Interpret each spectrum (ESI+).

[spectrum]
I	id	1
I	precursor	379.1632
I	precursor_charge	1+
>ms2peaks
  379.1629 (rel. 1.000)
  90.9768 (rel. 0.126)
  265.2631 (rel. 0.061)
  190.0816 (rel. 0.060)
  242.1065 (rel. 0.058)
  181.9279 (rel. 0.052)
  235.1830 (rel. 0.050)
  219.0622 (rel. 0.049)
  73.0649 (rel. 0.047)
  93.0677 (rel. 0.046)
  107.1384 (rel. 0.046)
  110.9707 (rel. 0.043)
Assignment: Tentative composition C20H24N2NaO4+. A better scan would help confirm this. Retention 5.0 min.

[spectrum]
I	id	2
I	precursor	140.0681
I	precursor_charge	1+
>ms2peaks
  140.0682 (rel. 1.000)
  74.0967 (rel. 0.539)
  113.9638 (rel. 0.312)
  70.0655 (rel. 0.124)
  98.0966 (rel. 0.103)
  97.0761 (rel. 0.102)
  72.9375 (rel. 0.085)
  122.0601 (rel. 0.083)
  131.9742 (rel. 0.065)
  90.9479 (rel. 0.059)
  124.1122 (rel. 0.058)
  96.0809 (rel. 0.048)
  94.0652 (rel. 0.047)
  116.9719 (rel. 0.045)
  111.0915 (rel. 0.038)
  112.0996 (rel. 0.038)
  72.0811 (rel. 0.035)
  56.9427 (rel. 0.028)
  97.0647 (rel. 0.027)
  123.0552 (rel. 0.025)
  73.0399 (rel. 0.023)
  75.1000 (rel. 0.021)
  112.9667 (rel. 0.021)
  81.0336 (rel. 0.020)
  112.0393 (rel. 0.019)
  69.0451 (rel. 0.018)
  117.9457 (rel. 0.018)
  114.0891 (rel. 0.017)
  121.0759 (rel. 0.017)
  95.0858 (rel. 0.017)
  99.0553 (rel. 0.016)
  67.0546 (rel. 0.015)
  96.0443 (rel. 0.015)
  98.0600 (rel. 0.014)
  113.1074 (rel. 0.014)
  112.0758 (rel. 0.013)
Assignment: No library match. Formula: undetermined. Low-mass fragments fit 72.0811 C4H10N+, 70.0655 C4H8N+. Often a marker: 70.0655 (proline immonium); isomers are possible. Retention 4.9 min.

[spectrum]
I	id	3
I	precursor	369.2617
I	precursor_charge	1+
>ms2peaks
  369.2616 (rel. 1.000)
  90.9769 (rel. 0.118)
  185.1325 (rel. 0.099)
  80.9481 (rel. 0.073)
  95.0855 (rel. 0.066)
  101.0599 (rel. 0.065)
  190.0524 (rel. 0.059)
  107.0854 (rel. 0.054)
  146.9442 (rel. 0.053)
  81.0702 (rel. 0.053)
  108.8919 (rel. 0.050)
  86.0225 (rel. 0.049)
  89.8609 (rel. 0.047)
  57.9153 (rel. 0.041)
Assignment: Tentative composition C19H38NaO5+. Another ion of the same compound would help confirm this. Retention 4.9 min.

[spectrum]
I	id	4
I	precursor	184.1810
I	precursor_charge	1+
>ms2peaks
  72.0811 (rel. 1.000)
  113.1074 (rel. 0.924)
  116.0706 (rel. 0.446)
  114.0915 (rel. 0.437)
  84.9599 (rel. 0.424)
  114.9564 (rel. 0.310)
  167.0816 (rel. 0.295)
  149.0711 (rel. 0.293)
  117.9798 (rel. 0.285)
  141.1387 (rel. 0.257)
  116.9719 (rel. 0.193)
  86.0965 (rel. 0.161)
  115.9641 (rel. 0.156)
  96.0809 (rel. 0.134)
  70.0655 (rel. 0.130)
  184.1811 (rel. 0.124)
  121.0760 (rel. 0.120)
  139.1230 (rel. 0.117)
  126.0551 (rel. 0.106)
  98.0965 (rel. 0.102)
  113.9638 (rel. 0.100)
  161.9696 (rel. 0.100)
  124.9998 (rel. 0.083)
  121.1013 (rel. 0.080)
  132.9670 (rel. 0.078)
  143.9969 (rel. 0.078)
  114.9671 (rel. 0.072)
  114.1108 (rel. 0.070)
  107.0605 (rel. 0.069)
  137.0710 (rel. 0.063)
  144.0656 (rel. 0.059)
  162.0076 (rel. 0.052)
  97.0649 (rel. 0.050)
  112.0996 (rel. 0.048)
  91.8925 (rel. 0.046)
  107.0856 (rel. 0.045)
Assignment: Tentative composition C10H22N3+. Retention 5.0 min.

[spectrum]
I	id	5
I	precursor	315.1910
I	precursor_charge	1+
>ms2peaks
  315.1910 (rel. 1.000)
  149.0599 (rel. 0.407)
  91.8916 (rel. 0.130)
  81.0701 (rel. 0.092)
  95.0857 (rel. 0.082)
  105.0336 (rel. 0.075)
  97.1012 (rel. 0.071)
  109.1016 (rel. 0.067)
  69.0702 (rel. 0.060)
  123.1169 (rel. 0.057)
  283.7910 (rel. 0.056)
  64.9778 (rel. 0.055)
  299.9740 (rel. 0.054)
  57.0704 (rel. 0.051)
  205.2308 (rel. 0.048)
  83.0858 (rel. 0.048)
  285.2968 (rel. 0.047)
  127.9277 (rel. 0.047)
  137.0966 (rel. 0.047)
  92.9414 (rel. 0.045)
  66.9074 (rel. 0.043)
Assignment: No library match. Formula: undetermined. Low-mass fragments fit 137.0966 C9H13O+, 123.1169 C9H15+, 109.1016 C8H13+, 97.1012 C7H13+, 95.0857 C7H11+, 83.0858 C6H11+, 81.0701 C6H9+, 69.0702 C5H9+. Retention 4.9 min.

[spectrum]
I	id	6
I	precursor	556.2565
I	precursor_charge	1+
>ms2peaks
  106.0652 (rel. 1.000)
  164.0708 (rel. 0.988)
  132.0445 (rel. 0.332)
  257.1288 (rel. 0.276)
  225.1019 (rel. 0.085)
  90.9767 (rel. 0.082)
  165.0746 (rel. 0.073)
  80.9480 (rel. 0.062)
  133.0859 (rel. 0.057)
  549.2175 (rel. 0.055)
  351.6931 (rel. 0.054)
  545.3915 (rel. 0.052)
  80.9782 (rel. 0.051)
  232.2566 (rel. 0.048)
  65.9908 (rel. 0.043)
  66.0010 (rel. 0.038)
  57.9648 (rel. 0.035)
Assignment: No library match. Formula: undetermined. Low-mass fragments fit 133.0859 C6H13O3+, 106.0652 C7H8N+. Retention 4.9 min.

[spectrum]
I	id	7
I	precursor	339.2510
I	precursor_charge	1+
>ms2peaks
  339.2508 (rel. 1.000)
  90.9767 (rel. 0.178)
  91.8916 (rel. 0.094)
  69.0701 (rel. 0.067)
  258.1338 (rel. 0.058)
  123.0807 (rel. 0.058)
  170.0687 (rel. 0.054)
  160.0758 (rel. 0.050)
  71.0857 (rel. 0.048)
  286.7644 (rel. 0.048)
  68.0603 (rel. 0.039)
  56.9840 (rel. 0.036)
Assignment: The ion is C18H36NaO4+. Another ion of the same compound would help confirm this. Retention 4.9 min.

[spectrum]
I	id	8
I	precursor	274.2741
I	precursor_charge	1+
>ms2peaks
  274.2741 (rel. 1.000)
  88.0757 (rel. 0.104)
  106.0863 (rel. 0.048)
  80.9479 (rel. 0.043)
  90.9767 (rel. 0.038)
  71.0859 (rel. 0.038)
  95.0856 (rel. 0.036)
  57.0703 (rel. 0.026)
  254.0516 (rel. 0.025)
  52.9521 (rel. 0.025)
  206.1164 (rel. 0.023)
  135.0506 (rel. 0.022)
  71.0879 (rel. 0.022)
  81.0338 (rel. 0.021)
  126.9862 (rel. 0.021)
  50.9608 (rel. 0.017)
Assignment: The ion is C16H36NO2+. Retention 5.0 min.

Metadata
Sample origin: Homo sapiens
MS platform: Q Exactive
Study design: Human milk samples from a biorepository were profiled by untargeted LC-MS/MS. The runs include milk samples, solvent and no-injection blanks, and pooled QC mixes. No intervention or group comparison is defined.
Material: human milk
Keywords: Human milk, Breastmilk
